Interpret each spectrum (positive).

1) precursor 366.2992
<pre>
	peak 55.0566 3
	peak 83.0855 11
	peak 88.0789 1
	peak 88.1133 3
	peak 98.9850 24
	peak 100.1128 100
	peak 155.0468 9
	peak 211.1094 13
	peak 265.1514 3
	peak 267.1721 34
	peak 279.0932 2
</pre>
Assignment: Fragments with one fitting formula: 100.1128 C6H14N+, 83.0855 C6H11+. Formula: undetermined. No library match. Observed at 1.0 min.

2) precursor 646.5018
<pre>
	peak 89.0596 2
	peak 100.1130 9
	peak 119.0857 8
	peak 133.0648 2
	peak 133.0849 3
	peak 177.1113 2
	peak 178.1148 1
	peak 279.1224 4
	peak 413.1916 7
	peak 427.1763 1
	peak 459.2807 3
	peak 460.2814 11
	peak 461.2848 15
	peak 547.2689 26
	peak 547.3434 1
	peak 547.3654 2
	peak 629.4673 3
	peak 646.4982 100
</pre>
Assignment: Fragments with one fitting formula: 119.0857 C9H11+, 89.0596 C4H9O2+. Formula: undetermined. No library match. Observed at 1.5 min.

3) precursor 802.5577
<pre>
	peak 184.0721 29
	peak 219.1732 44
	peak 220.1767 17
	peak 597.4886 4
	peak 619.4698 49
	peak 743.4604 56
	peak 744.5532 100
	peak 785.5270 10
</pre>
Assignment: Tentatively Irganox 3114, CC(C)(C)c1cc(Cn2c(=O)n(Cc3cc(C(C)(C)C)c(O)c(C(C)(C)C)c3)c(=O)n(Cc3cc(C(C)(C)C)c(O)c(C(C)(C)C)c3)c2=O)cc(C(C)(C)C)c1O (C48H69N3O6, [M+NH4]+). The selected precursor is its M+1 isotope peak. Estimated probability 0.54. Observed at 6.0 min.

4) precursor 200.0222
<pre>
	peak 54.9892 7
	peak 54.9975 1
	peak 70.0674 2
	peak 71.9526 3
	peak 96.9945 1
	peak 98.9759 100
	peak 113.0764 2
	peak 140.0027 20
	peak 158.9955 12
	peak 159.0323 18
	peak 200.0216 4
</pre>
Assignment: Probably not a sample metabolite as such: calcium adduct ion, CaC6H10NO4+. Estimated probability 0.80. Observed at 3.8 min.

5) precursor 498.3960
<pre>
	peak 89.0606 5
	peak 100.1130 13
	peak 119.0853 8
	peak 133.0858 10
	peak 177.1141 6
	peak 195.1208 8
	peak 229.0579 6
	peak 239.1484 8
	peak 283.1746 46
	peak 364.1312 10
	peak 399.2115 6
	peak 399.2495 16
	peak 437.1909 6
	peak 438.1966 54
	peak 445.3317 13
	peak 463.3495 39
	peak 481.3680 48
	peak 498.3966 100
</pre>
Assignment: Losses from the precursor: NH3 to 481.3680. Fragments with one fitting formula: 119.0853 C9H11+. Formula: undetermined. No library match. Observed at 0.7 min.

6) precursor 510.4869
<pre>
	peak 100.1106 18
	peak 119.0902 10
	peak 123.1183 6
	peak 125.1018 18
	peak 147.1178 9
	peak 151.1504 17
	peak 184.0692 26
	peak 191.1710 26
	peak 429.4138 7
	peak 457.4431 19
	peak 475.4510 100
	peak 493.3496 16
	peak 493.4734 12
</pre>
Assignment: Ion formula probably C32H64NO3+. Observed at 4.3 min.

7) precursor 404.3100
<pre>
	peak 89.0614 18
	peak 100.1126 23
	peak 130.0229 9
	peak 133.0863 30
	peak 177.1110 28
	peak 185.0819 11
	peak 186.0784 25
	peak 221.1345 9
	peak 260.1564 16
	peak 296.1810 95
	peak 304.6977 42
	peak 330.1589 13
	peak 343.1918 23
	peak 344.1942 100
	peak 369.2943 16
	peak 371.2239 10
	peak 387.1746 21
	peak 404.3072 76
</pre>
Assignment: Fragments with one fitting formula: 133.0863 C6H13O3+, 100.1126 C6H14N+. Possible markers: 133.0863 (polyethylene glycol unit). Formula: undetermined. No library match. Observed at 1.8 min.

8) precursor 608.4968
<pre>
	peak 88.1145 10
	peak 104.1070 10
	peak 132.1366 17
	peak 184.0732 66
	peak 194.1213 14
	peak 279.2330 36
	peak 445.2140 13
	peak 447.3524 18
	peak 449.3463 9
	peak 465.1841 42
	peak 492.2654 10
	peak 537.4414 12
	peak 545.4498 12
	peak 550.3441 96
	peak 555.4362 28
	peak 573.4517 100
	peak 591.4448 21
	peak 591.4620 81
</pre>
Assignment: Fragments with one fitting formula: 104.1070 C5H14NO+. Formula: undetermined. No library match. Observed at 1.8 min.

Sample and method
Run type: pooled QC
Method: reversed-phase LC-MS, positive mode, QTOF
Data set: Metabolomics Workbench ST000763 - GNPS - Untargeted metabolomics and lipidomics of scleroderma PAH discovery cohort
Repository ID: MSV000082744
